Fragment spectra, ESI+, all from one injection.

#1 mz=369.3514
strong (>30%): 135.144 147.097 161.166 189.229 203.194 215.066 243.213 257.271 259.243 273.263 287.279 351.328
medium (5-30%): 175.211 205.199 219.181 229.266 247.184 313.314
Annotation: Composition C27H45+; not identified further. A better scan would help confirm this. Much of the strong signal is not assigned to this ion. Eluted at 3.4 min.

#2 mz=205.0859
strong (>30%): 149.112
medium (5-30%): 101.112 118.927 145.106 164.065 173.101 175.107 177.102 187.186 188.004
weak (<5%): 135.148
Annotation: Ion formula probably C12H13O3+. A better scan would help confirm this. Much of the strong signal is not assigned to this ion. Eluted at 3.5 min.

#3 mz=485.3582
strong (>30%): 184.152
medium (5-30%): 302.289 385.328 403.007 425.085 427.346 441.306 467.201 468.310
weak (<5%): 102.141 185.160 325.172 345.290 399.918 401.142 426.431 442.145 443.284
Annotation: Ion formula probably C26H49N2O6+. A better scan would help confirm this. Much of the strong signal is not assigned to this ion. Eluted at 3.6 min.

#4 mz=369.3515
strong (>30%): 369.351 [precursor]
medium (5-30%): 109.101 [C8H13+] 128.953 135.117 [C10H15+] 147.117 [C11H15+] 149.133 [C11H17+] 161.133 [C12H17+] 175.148 [C13H19+] 233.227 [C17H29+] 259.242 [C19H31+]
weak (<5%): 95.085 [C7H11+] 189.164 [C14H21+] 203.180 [C15H23+] 215.179 [C16H23+] 229.196 [C17H25+] 243.211 [C18H27+] 257.227 [C19H29+] 287.273 [C21H35+ loss of C6H10]
Annotation: Tentatively Cholesterol, CC(C)CCCC(C)C1CCC2C3CC=C4CC(O)CCC4(C)C3CCC12C (C27H46O, [M+H-H2O]+). Eluted at 3.6 min.
Possible structures for C27H46O [M+H-H2O]+ (probability): Cholesterol, CC(C)CCCC(C)C1CCC2C3CC=C4CC(O)CCC4(C)C3CCC12C, p=60% | none of these, p=40%

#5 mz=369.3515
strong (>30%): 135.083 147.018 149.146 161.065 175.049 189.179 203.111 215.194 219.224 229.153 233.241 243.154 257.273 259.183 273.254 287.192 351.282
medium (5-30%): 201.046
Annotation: Composition C27H45+; not identified further. A better scan would help confirm this. Much of the strong signal is not assigned to this ion. Eluted at 3.6 min.

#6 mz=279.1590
strong (>30%): 149.023 [C8H5O3+]
medium (5-30%): 95.085 [C7H11+] 261.221
weak (<5%): 92.953 109.101 [C8H13+] 121.100 123.117 196.930 201.047 209.155 220.971 243.164 262.180
Annotation: Likely formula C16H22O4 ([M+H]+, ion C16H23O4+). Eluted at 3.7 min.
Possible structures for C16H22O4 [M+H]+ (probability): Dibutyl phthalate, CCCCOC(=O)c1ccccc1C(=O)OCCCC, p=30% | Diisobutyl phthalate, CC(C)COC(=O)c1ccccc1C(=O)OCC(C)C, p=11% | MEHP, CCCCC(CC)COC(=O)c1ccccc1C(=O)O, p=8% | Octyl hydrogen phthalate, CCCCCCCCOC(=O)c1ccccc1C(=O)O, p=5% | none of these, p=46%

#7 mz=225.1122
strong (>30%): 225.112 [precursor]
medium (5-30%): 99.080 [C6H11O+] 153.091 [C9H13O2+ loss of C3H4O2] 166.957
weak (<5%): 95.085 97.065 [C6H9O+] 105.044 107.085 [C8H11+] 108.904 109.065 [C7H9O+] 111.080 [C7H11O+] 123.080 [C8H11O+] 125.096 [C8H13O+] 135.080 [C9H11O+ loss of C3H6O3] 165.055 [C9H9O3+ loss of C3H8O] 165.128 184.968 207.137
Annotation: Likely formula C12H16O4 ([M+H]+, ion C12H17O4+). A better scan would help confirm this. Eluted at 3.7 min.

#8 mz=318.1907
strong (>30%): 113.060 [C6H9O2+]
medium (5-30%): 90.039 94.032 96.887 170.963 195.939 210.113 212.871 260.053
Annotation: Likely formula C15H24O6 ([M+NH4]+, ion C15H28NO6+). A better scan would help confirm this. Eluted at 3.8 min.

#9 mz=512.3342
strong (>30%): 104.107 [C5H14NO+] 184.073 [C5H15NO4P+] 512.335 [precursor]
medium (5-30%): 494.324 [C24H49NO7P+ loss of H2O]
weak (<5%): 258.110
Annotation: A weak lead: LPC 16:0;O, C24H50NO8P, [M+H]+. Eluted at 3.8 min.

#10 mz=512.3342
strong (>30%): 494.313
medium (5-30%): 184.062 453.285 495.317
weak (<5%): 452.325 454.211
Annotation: Composition C24H51NO8P+; not identified further. A better scan would help confirm this. Much of the strong signal is not assigned to this ion. Eluted at 3.8 min.

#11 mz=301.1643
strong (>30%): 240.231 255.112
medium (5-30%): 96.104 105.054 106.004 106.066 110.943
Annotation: Ion formula probably C15H25O6+. Another ion of the same compound would help confirm this. Eluted at 3.8 min.

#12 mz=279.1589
strong (>30%): 149.023 [C8H5O3+]
medium (5-30%): 95.085 [C7H11+] 109.101 [C8H13+] 261.222
weak (<5%): 97.932 100.923 123.117 [C9H15+] 137.133 [C10H17+] 164.960 199.083 220.971 243.209 262.179
Annotation: Tentatively Dibutyl phthalate, CCCCOC(=O)c1ccccc1C(=O)OCCCC or a related isomer (C16H22O4, [M+H]+). Eluted at 3.9 min.
Possible structures for C16H22O4 [M+H]+ (probability): Dibutyl phthalate, CCCCOC(=O)c1ccccc1C(=O)OCCCC, p=50% | Diisobutyl phthalate, CC(C)COC(=O)c1ccccc1C(=O)OCC(C)C, p=7% | MEHP, CCCCC(CC)COC(=O)c1ccccc1C(=O)O, p=5% | none of these, p=38%

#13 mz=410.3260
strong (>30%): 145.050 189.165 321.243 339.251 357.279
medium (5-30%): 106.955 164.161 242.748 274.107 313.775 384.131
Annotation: Tentatively ChenoDeoxyCholic acid, CC(CCC(=O)O)C1CCC2C3C(O)CC4CC(O)CCC4(C)C3CCC12C or a related isomer (C24H40O4, [M+NH4]+). Eluted at 3.9 min.

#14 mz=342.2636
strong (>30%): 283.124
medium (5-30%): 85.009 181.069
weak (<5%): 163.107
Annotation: Ion formula probably C19H36NO4+. A better scan would help confirm this. Much of the strong signal is not assigned to this ion. Eluted at 3.9 min.

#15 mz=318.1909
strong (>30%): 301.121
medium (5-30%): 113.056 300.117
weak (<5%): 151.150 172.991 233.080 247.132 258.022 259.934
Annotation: Composition C15H28NO6+; not identified further. A better scan would help confirm this. Much of the strong signal is not assigned to this ion. Eluted at 3.9 min.

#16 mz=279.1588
strong (>30%): 149.023 [C8H5O3+]
medium (5-30%): 95.085 [C7H11+] 220.970
weak (<5%): 112.934 135.117 137.133 188.019 196.927 261.219
Annotation: Likely formula C16H22O4 ([M+H]+, ion C16H23O4+). Class: Benzene and substituted derivatives. Eluted at 4.2 min.
Possible structures for C16H22O4 [M+H]+ (probability): Dibutyl phthalate, CCCCOC(=O)c1ccccc1C(=O)OCCCC, p=30% | Diisobutyl phthalate, CC(C)COC(=O)c1ccccc1C(=O)OCC(C)C, p=11% | MEHP, CCCCC(CC)COC(=O)c1ccccc1C(=O)O, p=8% | Octyl hydrogen phthalate, CCCCCCCCOC(=O)c1ccccc1C(=O)O, p=5% | none of these, p=46%

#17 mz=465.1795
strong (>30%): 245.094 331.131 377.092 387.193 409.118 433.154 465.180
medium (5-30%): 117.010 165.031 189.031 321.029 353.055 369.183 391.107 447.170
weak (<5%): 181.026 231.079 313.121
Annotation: Losses from the precursor: CH4O to 433.154, C4H8 to 409.118. Tentative formulas, best first: C20H35O8P2+ 0.63. The first would be C20H34O8P2 as [M+H]+. Assuming C20H35O8P2+: fragment formulas: 447.170 C20H33O7P2+, 433.154 C19H31O7P2+, 409.118 C16H27O8P2+, 391.107 C16H25O7P2+, 377.092 C15H23O7P2+, 369.183 C19H30O5P+, 353.055 C12H19O8P2+, 321.029 C11H15O7P2+, 313.121 C15H22O5P+, 245.094 C11H18O4P+, 189.031 C7H10O4P+, 165.031 C5H10O4P+. Eluted at 4.3 min.

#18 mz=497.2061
strong (>30%): 197.057 [C6H14O5P+] 245.094 [C11H18O4P+] 301.157 [C15H26O4P+] 401.209 [C20H34O6P+ loss of CH5O3P]
medium (5-30%): 97.005 [CH6O3P+] 149.036 [C5H10O3P+] 167.047 [C5H12O4P+] 189.031 [C7H10O4P+] 241.063 [C11H14O4P+] 391.108 419.219 447.170 [C20H33O7P2+ loss of CH6O2]
weak (<5%): 101.060 117.010 363.158 409.118 [C16H27O8P2+ loss of C5H12O] 440.132 497.209 [precursor]
Annotation: Ion formula probably C21H39O9P2+. Eluted at 4.3 min.

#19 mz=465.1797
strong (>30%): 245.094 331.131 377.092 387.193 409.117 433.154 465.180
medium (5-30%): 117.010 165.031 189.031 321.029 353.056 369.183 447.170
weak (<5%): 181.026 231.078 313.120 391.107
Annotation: Losses from the precursor: CH4O to 433.154, C4H8 to 409.117. Tentative formulas, best first: C20H35O8P2+ 0.57. The first would be C20H34O8P2 as [M+H]+. Assuming C20H35O8P2+: fragment formulas: 447.170 C20H33O7P2+, 433.154 C19H31O7P2+, 409.117 C16H27O8P2+, 377.092 C15H23O7P2+, 369.183 C19H30O5P+, 353.056 C12H19O8P2+, 321.029 C11H15O7P2+, 313.120 C15H22O5P+, 245.094 C11H18O4P+, 189.031 C7H10O4P+, 181.026 C5H10O5P+, 165.031 C5H10O4P+. Eluted at 4.4 min.

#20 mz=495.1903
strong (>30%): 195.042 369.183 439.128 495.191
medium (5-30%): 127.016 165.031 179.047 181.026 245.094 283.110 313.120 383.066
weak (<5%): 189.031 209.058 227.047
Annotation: Losses from the precursor: C4H8 to 439.128. Tentative formulas, best first: C21H37O9P2+ 0.82. The first would be C21H36O9P2 as [M+H]+. Assuming C21H37O9P2+: main product ions: 439.128 C17H29O9P2+, 383.066 C13H21O9P2+, 369.183 C19H30O5P+, 313.120 C15H22O5P+, 283.110 C14H20O4P+, 245.094 C11H18O4P+, 209.058 C7H14O5P+, 195.042 C6H12O5P+, 181.026 C5H10O5P+, 179.047 C6H12O4P+, 165.031 C5H10O4P+, 127.016 C2H8O4P+. Eluted at 4.5 min.

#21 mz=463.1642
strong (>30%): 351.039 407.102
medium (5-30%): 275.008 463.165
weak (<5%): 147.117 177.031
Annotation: Losses from the precursor: C4H8 to 407.102. Tentative formulas, best first: C21H27N4O6S+ 0.18; C20H33O8P2+ 0.16. Eluted at 4.6 min.

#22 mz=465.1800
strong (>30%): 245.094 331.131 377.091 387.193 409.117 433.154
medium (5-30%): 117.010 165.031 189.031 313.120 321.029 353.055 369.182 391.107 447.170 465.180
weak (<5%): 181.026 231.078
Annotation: Losses from the precursor: CH4O to 433.154, C4H8 to 409.117. Tentative formulas, best first: C20H35O8P2+ 0.38. Eluted at 4.6 min.

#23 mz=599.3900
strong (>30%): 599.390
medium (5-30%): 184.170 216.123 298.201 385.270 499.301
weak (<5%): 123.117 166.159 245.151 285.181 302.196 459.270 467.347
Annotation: Fragments with one fitting formula: 166.159 C11H20N+, 123.117 C9H15+. Tentative formulas, best first: C31H55N2O9+ 0.28. Eluted at 4.6 min.

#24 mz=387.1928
strong (>30%): 331.131 [C18H15N6O+ loss of C4H8]
medium (5-30%): 175.015 231.078 275.068 387.193 [precursor]
Annotation: Ion formula probably C22H23N6O+. Possibly formed in the source. Eluted at 4.6 min.

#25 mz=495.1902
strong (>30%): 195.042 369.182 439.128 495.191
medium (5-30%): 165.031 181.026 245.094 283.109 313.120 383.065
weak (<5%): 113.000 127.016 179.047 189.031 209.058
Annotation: Losses from the precursor: C4H8 to 439.128. Tentative formulas, best first: C21H37O9P2+ 0.85. The first would be C21H36O9P2 as [M+H]+. Assuming C21H37O9P2+: fragments: 439.128 C17H29O9P2+, 383.065 C13H21O9P2+, 369.182 C19H30O5P+, 313.120 C15H22O5P+, 283.109 C14H20O4P+, 245.094 C11H18O4P+, 195.042 C6H12O5P+, 181.026 C5H10O5P+, 165.031 C5H10O4P+. Eluted at 4.7 min.

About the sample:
Source: Homo sapiens
MS platform: LTQ Velos ETD
This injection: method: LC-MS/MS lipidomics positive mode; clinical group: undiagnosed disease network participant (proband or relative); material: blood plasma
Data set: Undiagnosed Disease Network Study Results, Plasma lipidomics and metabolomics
